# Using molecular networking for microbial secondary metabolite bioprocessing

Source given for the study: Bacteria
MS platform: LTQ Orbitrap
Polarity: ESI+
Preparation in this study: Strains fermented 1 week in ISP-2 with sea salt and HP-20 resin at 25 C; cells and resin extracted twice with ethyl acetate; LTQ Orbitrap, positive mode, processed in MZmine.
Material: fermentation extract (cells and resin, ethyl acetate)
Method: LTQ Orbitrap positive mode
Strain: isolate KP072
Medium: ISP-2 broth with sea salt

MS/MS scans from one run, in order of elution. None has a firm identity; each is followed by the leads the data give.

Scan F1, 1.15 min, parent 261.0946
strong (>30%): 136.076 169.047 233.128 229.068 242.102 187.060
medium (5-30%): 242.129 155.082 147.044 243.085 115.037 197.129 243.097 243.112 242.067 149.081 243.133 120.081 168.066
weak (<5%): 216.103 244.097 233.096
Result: Low-mass fragments fit 168.066 C8H10NO3+, 155.082 C7H11N2O2+, 149.081 C6H13O4+, 136.076 C8H10NO+. Often a marker: 136.076 (tyrosine immonium); isomers are possible. Formula: undetermined. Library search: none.

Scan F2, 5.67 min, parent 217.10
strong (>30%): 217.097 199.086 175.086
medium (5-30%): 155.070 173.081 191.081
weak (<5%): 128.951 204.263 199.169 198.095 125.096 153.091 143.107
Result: Formula: undetermined. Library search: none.

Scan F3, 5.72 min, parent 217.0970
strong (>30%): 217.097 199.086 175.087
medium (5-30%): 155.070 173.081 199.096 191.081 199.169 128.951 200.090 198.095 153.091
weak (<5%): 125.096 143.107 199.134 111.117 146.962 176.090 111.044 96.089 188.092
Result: Low-mass fragments fit 125.096 C8H13O+. Formula: undetermined. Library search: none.

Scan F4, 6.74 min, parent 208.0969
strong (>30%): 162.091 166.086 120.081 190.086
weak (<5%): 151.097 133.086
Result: Low-mass fragments fit 166.086 C9H12NO2+, 120.081 C8H10N+. Often a marker: 120.081 (phenylalanine immonium); isomers are possible. Formula: undetermined. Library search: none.

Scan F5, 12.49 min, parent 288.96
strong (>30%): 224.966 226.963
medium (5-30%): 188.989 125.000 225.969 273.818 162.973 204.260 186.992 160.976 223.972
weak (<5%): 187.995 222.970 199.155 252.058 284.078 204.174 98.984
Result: Likely inorganic or metal-containing ion.

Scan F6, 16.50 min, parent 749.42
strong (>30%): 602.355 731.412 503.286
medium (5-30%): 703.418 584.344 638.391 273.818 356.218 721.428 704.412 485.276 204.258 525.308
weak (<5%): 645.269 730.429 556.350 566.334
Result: Formula: undetermined. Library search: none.

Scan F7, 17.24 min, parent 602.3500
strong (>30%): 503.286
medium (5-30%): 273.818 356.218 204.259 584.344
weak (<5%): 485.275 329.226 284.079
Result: Formula: undetermined. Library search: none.

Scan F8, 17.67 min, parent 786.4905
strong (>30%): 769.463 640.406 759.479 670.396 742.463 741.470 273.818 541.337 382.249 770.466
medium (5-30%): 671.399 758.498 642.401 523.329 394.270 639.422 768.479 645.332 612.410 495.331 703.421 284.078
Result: Formula: undetermined. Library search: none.
